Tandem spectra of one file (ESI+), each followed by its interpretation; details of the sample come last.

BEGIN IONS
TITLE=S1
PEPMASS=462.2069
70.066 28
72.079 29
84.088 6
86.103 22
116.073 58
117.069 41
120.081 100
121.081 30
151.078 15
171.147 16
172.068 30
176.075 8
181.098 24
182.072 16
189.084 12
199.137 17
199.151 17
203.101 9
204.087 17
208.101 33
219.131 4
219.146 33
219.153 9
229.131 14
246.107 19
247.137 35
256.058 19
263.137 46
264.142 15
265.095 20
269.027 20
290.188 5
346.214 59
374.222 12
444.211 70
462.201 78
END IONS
By mass alone: 120.081 C8H10N+, 70.066 C4H8N+. Often a marker: 120.081 (phenylalanine immonium), 70.066 (proline immonium); isomers are possible. Retention time: 669 s.

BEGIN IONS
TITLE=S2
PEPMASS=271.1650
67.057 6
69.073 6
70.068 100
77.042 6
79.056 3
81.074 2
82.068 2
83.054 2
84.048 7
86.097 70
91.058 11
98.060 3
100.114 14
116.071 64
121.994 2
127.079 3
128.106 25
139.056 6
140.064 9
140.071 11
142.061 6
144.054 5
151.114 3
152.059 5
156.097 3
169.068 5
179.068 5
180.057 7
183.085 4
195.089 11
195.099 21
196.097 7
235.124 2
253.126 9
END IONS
Ion C13H23N2O4+, likely [M+H]+ of C13H22N2O4; structure open. Likely class: Carboxylic acids and derivatives. Retention time: 670 s.
Peaks:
- 86.097 C5H12N+
- 116.071 C5H10NO2+
- 128.106 C7H14NO+
- 140.071 C7H10NO2+
- 196.097 C10H14NO3+
Possible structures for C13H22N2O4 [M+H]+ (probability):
- CC(=O)NC(CC(C)C)C(=O)N1CCCC1C(=O)O 0.13
- CCC(C)C(NC(C)=O)C(=O)N1CCCC1C(=O)O (in silico) 0.03
- none of these 0.84

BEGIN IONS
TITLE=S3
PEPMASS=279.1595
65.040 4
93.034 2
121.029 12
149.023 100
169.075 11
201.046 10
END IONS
Ion C16H23O4+, likely [M+H]+ of C16H22O4; structure open. Likely class: Benzene and substituted derivatives. Retention time: 670 s.
Peaks:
- 121.029 C7H5O2+
- 149.023 C8H5O3+
Possible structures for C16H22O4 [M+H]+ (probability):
- Octyl hydrogen phthalate, CCCCCCCCOC(=O)c1ccccc1C(=O)O 0.30
- Dibutyl phthalate, CCCCOC(=O)c1ccccc1C(=O)OCCCC 0.11
- Butyl isobutyl phthalate, CCCCOC(=O)c1ccccc1C(=O)OCC(C)C 0.04
- none of these 0.55

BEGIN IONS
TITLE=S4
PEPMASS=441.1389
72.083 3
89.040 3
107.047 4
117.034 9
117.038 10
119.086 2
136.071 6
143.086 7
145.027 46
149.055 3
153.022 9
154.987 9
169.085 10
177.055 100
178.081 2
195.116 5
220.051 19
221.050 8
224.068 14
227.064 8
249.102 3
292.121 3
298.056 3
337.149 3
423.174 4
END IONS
Best ion formula, uncertain: C20H25O11+. Retention time: 671 s.
Peaks:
- 117.034 C8H5O+
- 143.086 C11H11+
- 169.085 C9H13O3+
- 177.055 C10H9O3+
- 195.116 C15H15+

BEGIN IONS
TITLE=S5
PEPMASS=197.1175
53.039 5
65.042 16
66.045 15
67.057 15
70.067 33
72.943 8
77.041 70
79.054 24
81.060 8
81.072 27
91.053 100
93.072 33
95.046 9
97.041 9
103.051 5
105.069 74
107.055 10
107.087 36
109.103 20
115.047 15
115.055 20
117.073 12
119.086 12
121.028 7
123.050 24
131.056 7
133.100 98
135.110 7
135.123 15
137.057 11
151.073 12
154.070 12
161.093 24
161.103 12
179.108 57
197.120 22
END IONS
Losses from the precursor: H2O to 179.108. By mass alone: 119.086 C9H11+, 107.087 C8H11+, 79.054 C6H7+. Retention time: 671 s.

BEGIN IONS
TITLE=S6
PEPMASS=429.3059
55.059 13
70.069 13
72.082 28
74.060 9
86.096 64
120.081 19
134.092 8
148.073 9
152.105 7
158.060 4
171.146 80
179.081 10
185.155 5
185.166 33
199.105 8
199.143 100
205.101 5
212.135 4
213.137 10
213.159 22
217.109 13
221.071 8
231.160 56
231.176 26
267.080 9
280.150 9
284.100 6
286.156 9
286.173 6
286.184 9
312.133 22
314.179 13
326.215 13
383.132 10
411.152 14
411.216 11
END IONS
Best ion formula, uncertain: C21H41N4O5+. Retention time: 672 s.
Peaks:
- 74.060 C3H8NO+
- 86.096 C5H12N+
- 120.081 C8H10N+
- 134.092 C4H12N3O2+
- 148.073 C4H10N3O3+
- 158.060 C10H8NO+
- 179.081 C9H11N2O2+
- 185.166 C10H21N2O+
- 199.105 C4H15N4O5+
- 199.143 C10H19N2O2+
- 205.101 C16H13+
- 213.159 C11H21N2O2+
- 217.109 C11H13N4O+
- 231.176 C16H23O+

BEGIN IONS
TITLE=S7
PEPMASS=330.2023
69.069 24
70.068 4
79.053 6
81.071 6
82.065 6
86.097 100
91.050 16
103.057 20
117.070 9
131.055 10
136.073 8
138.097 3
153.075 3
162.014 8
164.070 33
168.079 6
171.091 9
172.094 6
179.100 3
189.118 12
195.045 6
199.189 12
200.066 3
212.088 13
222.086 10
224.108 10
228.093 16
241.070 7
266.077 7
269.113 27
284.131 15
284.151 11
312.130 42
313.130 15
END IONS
By mass alone: 117.070 C9H9+, 86.097 C5H12N+, 82.065 C5H8N+, 81.071 C6H9+, 69.069 C5H9+. Often a marker: 86.097 (leucine or isoleucine immonium); isomers are possible. Retention time: 673 s.

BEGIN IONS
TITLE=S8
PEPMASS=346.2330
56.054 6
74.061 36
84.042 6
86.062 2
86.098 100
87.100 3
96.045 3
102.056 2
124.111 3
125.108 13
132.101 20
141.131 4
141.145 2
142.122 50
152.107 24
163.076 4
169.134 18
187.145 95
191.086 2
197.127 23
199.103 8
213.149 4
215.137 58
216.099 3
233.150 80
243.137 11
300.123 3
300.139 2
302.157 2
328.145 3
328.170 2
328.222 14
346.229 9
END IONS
Tentatively Thr-Leu-Ile, CCC(C)C(NC(=O)C(CC(C)C)NC(=O)C(N)C(C)O)C(=O)O or a related isomer (C16H31N3O5, [M+H]+). Retention time: 673 s.
Peaks:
- 86.098 C5H12N+
- 125.108 C7H13N2+
- 142.122 C8H16NO+
- 152.107 C9H14NO+
- 163.076 C10H11O2+
- 169.134 C9H17N2O+
- 187.145 C9H19N2O2+
- 197.127 C10H17N2O2+
- 233.150 C10H21N2O4+
- 328.222 C16H30N3O4+
Possible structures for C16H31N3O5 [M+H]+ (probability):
- Thr-Ile-Ile, CCC(C)C(NC(=O)C(NC(=O)C(N)C(C)O)C(C)CC)C(=O)O 0.13
- Thr-Ile-Leu, CCC(C)C(NC(=O)C(N)C(C)O)C(=O)NC(CC(C)C)C(=O)O 0.07
- Thr-Leu-Ile, CCC(C)C(NC(=O)C(CC(C)C)NC(=O)C(N)C(C)O)C(=O)O 0.05
- none of these 0.75

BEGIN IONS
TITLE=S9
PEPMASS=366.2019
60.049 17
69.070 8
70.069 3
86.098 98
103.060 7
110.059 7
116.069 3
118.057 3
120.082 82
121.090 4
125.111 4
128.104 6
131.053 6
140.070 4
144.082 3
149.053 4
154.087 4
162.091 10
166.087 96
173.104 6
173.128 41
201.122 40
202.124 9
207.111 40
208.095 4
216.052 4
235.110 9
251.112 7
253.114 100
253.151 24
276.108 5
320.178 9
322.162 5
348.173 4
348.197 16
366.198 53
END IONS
By mass alone: 120.082 C8H10N+, 69.070 C5H9+. Often a marker: 120.082 (phenylalanine immonium); isomers are possible. Retention time: 674 s.

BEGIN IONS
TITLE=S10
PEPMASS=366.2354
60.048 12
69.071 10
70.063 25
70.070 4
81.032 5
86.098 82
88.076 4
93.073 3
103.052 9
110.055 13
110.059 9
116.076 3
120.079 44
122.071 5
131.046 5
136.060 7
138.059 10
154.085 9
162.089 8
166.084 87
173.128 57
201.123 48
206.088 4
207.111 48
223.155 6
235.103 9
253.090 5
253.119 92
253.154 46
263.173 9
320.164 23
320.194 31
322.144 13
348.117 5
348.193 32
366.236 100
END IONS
Ion C17H33N3NaO4+, likely [M+Na]+ of C17H33N3O4; structure open. This ion alone may not settle the call. Retention time: 675 s.
Peaks:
- 69.071 C5H9+
- 81.032 C3H6NaO+
- 88.076 C4H10NO+
- 110.059 C6H8NO+
- 120.079 C6H11NNa+
- 122.071 C6H8N3+
- 136.060 C4H10NO4+
- 154.085 C6H13NNaO2+
- 162.089 C8H13NNaO+
- 166.084 C7H13NNaO2+
- 173.128 C8H17N2O2+
- 201.123 C9H17N2O3+
- 207.111 C9H16N2NaO2+
- 263.173 C13H24N2NaO2+
- 320.194 C15H27N3NaO3+
- 366.236 precursor

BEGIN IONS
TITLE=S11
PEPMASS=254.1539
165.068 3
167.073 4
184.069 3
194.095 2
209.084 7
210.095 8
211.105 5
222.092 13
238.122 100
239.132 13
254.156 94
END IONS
Candidate ion formulas, none certain: C17H20NO+ (score 0.93, explains 48%). If right, neutral C17H19NO, [M+H]+. Retention time: 676 s.

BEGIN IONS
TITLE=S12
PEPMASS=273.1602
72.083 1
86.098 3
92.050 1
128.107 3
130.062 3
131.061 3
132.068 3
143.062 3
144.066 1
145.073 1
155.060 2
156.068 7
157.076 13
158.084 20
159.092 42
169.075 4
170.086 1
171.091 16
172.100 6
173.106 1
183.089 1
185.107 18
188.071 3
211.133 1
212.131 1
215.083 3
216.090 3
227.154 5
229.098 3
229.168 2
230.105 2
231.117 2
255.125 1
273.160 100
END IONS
Ion C16H21N2O2+, likely [M+H]+ of C16H20N2O2; structure open. Retention time: 676 s.
Peaks:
- 86.098 C5H12N+
- 128.107 C7H14NO+
- 131.061 C8H7N2+
- 157.076 C10H9N2+
- 159.092 C10H11N2+
- 169.075 C11H9N2+
- 171.091 C11H11N2+
- 185.107 C12H13N2+
- 188.071 C11H10NO2+
- 215.083 C12H11N2O2+
- 227.154 C15H19N2+
- 229.098 C13H13N2O2+
- 273.160 precursor

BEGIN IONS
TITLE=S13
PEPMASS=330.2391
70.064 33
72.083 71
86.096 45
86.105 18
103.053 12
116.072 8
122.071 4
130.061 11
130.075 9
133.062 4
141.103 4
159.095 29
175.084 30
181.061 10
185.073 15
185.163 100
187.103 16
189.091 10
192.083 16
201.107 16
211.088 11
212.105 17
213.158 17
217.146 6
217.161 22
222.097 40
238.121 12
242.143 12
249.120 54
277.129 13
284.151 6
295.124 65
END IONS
By mass alone: 86.096 C5H12N+, 70.064 C4H8N+. Often a marker: 86.096 (leucine or isoleucine immonium), 70.064 (proline immonium); isomers are possible. Retention time: 677 s.

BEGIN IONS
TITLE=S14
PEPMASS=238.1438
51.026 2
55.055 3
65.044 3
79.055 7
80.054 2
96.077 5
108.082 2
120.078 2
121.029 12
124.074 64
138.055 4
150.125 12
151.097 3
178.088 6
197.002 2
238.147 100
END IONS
By mass alone: 79.055 C6H7+, 55.055 C4H7+. Retention time: 678 s.

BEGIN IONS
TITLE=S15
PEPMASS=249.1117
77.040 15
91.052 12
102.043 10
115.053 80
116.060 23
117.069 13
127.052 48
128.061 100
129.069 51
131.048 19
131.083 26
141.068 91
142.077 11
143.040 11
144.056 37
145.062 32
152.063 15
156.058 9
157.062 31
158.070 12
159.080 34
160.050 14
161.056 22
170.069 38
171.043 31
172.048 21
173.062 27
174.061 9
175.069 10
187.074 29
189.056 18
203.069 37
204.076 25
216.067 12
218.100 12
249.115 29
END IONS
Composition C14H17O4+; not identified further. This ion alone may not settle the call. Retention time: 679 s.

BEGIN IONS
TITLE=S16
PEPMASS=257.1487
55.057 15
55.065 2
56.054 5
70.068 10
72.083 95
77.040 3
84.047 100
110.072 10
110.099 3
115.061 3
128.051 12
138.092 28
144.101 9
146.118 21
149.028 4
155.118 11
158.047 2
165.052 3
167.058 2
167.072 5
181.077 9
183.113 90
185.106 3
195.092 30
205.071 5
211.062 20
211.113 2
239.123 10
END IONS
Best ion formula, uncertain: C12H21N2O4+. This spectrum alone may not be enough to confirm it. Some main peaks are unassigned, so the spectrum may be mixed. Retention time: 679 s.

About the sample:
Source given for the study: vinegar
Acquired on: Agilent 5977B,  TripleTOF5600
Material: commercial vinegar
Dataset: Comprehensive Metabolomic Comparison of Five Cereal Vinegars Using Non-Targeted and Chemical Isotope Labeling LC-MS Analysis
Tags: GC-MS, LC-MS
Repository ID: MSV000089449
